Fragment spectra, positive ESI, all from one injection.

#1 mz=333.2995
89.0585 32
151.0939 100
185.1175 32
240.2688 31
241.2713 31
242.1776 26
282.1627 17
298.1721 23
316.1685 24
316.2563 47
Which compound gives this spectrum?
Tentative composition C19H41O4+. This scan alone may not settle the call. Elutes at 2.3 min.

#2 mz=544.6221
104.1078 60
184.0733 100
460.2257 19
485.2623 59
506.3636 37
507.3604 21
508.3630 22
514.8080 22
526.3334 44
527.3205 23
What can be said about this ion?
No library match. Formula: undetermined. By mass alone: 104.1078 C5H14NO+. Elutes at 2.3 min.

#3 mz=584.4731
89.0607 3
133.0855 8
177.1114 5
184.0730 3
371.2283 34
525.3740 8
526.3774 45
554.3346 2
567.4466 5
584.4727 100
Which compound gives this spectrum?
Composition C30H66NO9+; not identified further. Elutes at 2.3 min.

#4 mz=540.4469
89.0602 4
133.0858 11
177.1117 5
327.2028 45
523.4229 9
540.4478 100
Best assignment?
Likely formula C28H58O8 ([M+NH4]+, ion C28H62NO8+). Confidence 0.87. Elutes at 2.3 min.
Peak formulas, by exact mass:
- 327.2028 = C14H31O8+
- 523.4229 = C28H59O8+ loss of NH3
- 540.4478 = C28H62NO8+ (precursor)
Candidates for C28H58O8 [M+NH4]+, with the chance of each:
- CCCCCCCCCCCCCCOCCOCCOCCOCCOCCOCCOCCO 0.26
- CCCCCCCCCCCCC(C)OCCOCCOCCOCCOCCOCCOCCO (in silico) 0.06
- something else 0.68

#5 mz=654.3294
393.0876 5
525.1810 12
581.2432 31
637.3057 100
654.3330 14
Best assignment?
[M+NH4]+ of C33H50O8P2; best candidate, uncertain: CC(C)(C)c1ccc(OP2(=O)OCC3(CO2)COP(=O)(Oc2ccc(C(C)(C)C)cc2C(C)(C)C)OC3)c(C(C)(C)C)c1. Confidence 0.63. Elutes at 2.5 min.
Peak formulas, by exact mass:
- 393.0876 = C15H23O8P2+
- 525.1810 = C25H35O8P2+
- 581.2432 = C29H43O8P2+ loss of C4H11N
- 637.3057 = C33H51O8P2+ loss of NH3
- 654.3330 = C33H54NO8P2+ (precursor)
Candidates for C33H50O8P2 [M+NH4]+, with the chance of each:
- CC(C)(C)c1ccc(OP2(=O)OCC3(CO2)COP(=O)(Oc2ccc(C(C)(C)C)cc2C(C)(C)C)OC3)c(C(C)(C)C)c1 0.63
- something else 0.37

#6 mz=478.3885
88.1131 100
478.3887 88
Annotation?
Tentative composition C29H52NO4+. Class: Steroids and steroid derivatives. Confidence 0.73. Elutes at 2.6 min.
Peak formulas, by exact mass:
- 88.1131 = C5H14N+
- 478.3887 = C29H52NO4+ (precursor)

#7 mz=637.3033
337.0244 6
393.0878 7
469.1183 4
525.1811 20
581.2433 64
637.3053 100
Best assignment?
Tentative composition C33H51O8P2+. Another ion of the same compound would help confirm this. Confidence 0.74. Elutes at 2.6 min.
Peak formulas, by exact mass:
- 393.0878 = C15H23O8P2+
- 469.1183 = C21H27O8P2+
- 525.1811 = C25H35O8P2+
- 581.2433 = C29H43O8P2+ loss of C4H8
- 637.3053 = C33H51O8P2+ (precursor)

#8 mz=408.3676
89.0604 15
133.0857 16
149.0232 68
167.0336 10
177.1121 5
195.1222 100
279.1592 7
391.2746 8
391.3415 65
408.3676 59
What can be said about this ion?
Tentatively 2-[2-[2-(2-tetradecoxyethoxy)ethoxy]ethoxy]ethanol, CCCCCCCCCCCCCCOCCOCCOCCOCCO or a related isomer (C22H46O5, [M+NH4]+). Class: Organooxygen compounds. Confidence 0.61. Elutes at 2.6 min.
Peak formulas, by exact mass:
- 195.1222 = C8H19O5+
- 391.3415 = C22H47O5+ loss of NH3
- 408.3676 = C22H50NO5+ (precursor)
Candidates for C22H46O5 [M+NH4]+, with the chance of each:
- 2-[2-[2-(2-tetradecoxyethoxy)ethoxy]ethoxy]ethanol, CCCCCCCCCCCCCCOCCOCCOCCOCCO 0.61
- something else 0.39

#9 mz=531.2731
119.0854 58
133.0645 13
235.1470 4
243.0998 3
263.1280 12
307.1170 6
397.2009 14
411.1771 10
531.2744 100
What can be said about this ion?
Tentative composition C33H39O6+. Another ion of the same compound would help confirm this. Confidence 0.85. Elutes at 2.6 min.
Peak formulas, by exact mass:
- 119.0854 = C9H11+
- 133.0645 = C9H9O+
- 235.1470 = C18H19+
- 243.0998 = C15H15O3+
- 263.1280 = C15H19O4+
- 307.1170 = C16H19O6+
- 397.2009 = C24H29O5+
- 411.1771 = C24H27O6+
- 531.2744 = C33H39O6+ (precursor)

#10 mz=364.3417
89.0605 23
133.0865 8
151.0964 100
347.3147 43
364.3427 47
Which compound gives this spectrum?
Likely 2-[2-(2-tetradecoxyethoxy)ethoxy]ethanol, CCCCCCCCCCCCCCOCCOCCOCCO or a close isomer (C20H42O4, [M+NH4]+). Class: Organooxygen compounds. Confidence 0.72. Elutes at 2.7 min.
Peak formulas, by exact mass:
- 151.0964 = C6H15O4+
- 347.3147 = C20H43O4+ loss of NH3
- 364.3427 = C20H46NO4+ (precursor)
Candidates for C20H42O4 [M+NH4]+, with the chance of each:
- 2-[2-(2-tetradecoxyethoxy)ethoxy]ethanol, CCCCCCCCCCCCCCOCCOCCOCCO 0.72
- something else 0.28

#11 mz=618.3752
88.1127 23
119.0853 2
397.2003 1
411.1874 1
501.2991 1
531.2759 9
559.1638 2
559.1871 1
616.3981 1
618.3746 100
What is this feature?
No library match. Formula: undetermined. By mass alone: 119.0853 C9H11+, 88.1127 C5H14N+. Elutes at 2.7 min.

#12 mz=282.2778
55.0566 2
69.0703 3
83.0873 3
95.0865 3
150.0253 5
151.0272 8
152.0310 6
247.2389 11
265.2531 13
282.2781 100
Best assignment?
Tentative composition C18H36NO+. Elutes at 2.7 min.

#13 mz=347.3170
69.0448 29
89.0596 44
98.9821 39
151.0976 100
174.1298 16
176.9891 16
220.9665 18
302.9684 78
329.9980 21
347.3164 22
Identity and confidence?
Composition C20H43O4+; not identified further. This scan alone may not settle the call. Elutes at 2.7 min.

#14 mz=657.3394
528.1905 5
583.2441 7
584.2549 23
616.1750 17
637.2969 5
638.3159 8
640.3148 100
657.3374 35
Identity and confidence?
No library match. Candidate ion formulas, none certain: C32H53N2O10S+ (score 0.23, explains 63%); C39H44F3N4O2+ (score 0.12, explains 69%). Losses from the precursor: NH3 to 640.3148. Elutes at 2.7 min.

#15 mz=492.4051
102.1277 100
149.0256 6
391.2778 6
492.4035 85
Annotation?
Tentative composition C30H54NO4+. This scan alone may not settle the call. Confidence 0.71. Elutes at 2.8 min.
Peak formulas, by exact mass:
- 102.1277 = C6H16N+
- 492.4035 = C30H54NO4+ (precursor)

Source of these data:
Species: Mus musculus
Strain: C57BL/6
Material: plasma
Time: 16 weeks of age
Treatment: high-fat diet
Dataset: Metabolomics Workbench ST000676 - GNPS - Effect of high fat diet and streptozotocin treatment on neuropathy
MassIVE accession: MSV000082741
